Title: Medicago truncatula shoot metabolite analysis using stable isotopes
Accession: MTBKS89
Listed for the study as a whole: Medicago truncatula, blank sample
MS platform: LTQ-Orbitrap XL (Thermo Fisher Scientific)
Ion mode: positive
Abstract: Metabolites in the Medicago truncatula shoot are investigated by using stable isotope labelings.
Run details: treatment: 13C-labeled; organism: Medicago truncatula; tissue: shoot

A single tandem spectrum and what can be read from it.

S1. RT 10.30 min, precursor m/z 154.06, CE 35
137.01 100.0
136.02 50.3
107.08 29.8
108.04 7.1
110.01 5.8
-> Tentative composition C6H8N3O2+. The call may need more than this one scan.
